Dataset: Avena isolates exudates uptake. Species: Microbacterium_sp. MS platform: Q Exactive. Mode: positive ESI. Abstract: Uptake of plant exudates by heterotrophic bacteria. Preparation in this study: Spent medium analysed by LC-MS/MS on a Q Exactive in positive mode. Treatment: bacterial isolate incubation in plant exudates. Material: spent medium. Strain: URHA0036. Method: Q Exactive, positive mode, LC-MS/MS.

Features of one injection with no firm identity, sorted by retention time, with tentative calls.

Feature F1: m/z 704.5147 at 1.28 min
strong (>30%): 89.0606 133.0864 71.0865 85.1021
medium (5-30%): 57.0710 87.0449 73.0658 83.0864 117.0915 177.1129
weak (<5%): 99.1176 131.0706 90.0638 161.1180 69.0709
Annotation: Small ions: 89.0606 C4H9O2+, 87.0449 C4H7O2+, 85.1021 C6H13+, 83.0864 C6H11+, 73.0658 C4H9O+, 71.0865 C5H11+, 57.0710 C4H9+. Possible markers: 89.0606 (polyethylene glycol unit).

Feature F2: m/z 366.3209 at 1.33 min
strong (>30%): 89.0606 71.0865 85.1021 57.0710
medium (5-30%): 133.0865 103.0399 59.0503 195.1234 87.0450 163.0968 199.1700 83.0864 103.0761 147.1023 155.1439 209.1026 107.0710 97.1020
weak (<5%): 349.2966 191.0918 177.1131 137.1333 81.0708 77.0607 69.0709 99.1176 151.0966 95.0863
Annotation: Small ions: 107.0710 C4H11O3+, 103.0761 C5H11O2+, 103.0399 C4H7O3+, 97.1020 C7H13+, 89.0606 C4H9O2+, 87.0450 C4H7O2+, 85.1021 C6H13+, 83.0864 C6H11+, 71.0865 C5H11+, 59.0503 C3H7O+, 57.0710 C4H9+. Possible markers: 89.0606 (polyethylene glycol unit).

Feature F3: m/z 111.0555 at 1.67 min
strong (>30%): 111.0560 83.0613
medium (5-30%): 56.0506 69.0709 55.0554
weak (<5%): 82.0535 67.0551 70.0661 106.8673 84.0647 98.8818 83.0857 55.0190 75.0192
Annotation: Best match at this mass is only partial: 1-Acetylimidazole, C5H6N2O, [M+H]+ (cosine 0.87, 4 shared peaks). Small ions: 83.0613 C4H7N2+, 56.0506 C3H6N+, 55.0554 C4H7+.

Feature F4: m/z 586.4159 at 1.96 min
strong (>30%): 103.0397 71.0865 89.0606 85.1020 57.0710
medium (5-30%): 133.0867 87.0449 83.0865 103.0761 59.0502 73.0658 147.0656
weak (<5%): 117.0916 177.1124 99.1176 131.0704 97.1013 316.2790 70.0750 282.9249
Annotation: Small ions: 103.0761 C5H11O2+, 103.0397 C4H7O3+, 89.0606 C4H9O2+, 87.0449 C4H7O2+, 85.1020 C6H13+, 83.0865 C6H11+, 73.0658 C4H9O+, 71.0865 C5H11+, 59.0502 C3H7O+, 57.0710 C4H9+. Possible markers: 89.0606 (polyethylene glycol unit).

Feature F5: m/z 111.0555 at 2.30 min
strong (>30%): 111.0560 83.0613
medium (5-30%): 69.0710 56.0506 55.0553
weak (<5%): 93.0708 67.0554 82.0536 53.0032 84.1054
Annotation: Small ions: 83.0613 C4H7N2+, 56.0506 C3H6N+, 55.0553 C4H7+.

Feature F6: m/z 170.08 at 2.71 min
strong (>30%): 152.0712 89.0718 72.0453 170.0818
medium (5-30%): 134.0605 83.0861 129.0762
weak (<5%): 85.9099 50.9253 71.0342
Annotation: Small ions: 89.0718 C3H9N2O+, 83.0861 C6H11+, 72.0453 C3H6NO+.

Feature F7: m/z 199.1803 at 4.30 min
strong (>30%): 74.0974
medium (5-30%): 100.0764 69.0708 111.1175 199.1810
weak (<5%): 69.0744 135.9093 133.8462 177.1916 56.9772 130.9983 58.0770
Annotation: Small ions: 111.1175 C8H15+, 100.0764 C5H10NO+, 74.0974 C4H12N+, 69.0708 C5H9+.

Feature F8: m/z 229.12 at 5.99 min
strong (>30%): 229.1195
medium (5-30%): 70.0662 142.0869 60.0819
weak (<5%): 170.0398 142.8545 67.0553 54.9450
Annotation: Small ions: 70.0662 C4H8N+, 67.0553 C5H7+, 60.0819 C3H10N+. Possible markers: 70.0662 (proline immonium).

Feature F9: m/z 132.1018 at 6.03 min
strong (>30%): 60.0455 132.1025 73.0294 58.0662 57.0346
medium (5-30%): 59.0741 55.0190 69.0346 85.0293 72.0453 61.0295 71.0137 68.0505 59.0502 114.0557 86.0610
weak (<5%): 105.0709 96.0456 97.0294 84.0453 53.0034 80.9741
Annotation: Small ions: 86.0610 C4H8NO+, 73.0294 C3H5O2+, 72.0453 C3H6NO+, 61.0295 C2H5O2+, 60.0455 C2H6NO+, 59.0502 C3H7O+, 58.0662 C3H8N+, 57.0346 C3H5O+.

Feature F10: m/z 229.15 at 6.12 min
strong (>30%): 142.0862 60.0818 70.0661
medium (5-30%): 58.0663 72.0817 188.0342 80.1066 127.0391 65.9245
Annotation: Small ions: 72.0817 C4H10N+, 70.0661 C4H8N+, 60.0818 C3H10N+, 58.0663 C3H8N+. Possible markers: 70.0661 (proline immonium).

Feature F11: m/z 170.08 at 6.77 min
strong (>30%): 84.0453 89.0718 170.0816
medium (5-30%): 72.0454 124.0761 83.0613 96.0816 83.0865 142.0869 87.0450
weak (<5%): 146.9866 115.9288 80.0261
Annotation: Small ions: 96.0816 C6H10N+, 89.0718 C3H9N2O+, 87.0450 C4H7O2+, 72.0454 C3H6NO+.

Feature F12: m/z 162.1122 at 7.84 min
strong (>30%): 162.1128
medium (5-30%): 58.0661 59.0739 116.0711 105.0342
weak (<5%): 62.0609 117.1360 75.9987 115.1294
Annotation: Small ions: 116.0711 C5H10NO2+, 62.0609 C2H8NO+, 58.0661 C3H8N+.

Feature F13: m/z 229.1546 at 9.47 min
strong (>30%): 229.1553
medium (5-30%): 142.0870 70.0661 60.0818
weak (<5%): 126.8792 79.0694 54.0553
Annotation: Small ions: 70.0661 C4H8N+, 60.0818 C3H10N+. Possible markers: 70.0661 (proline immonium).

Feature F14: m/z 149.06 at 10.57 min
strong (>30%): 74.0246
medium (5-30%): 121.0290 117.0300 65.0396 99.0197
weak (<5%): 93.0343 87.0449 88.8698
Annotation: Small ions: 65.0396 C5H5+.

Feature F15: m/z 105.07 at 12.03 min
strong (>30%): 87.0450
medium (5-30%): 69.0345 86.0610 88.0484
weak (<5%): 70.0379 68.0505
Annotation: Unassigned.

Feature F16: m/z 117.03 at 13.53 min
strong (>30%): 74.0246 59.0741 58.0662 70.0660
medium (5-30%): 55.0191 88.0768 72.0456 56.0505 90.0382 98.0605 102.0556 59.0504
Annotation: Small ions: 74.0246 C2H4NO2+.

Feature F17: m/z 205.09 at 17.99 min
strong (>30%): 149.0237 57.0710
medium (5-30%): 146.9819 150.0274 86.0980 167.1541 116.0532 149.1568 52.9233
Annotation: Tentative composition C8H14NO5+. The selected precursor is its M+1 isotope peak.

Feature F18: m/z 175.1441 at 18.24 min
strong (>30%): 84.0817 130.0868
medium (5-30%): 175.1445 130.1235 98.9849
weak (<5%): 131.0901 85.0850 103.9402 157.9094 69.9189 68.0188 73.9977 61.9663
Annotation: Small ions: 84.0817 C5H10N+. Possible markers: 84.0817 (lysine or pipecolate immonium).

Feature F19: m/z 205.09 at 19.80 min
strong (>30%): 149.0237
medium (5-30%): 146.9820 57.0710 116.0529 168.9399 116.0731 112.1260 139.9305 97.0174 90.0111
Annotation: Tentative composition C8H14NO5+. The selected precursor is its M+1 isotope peak.
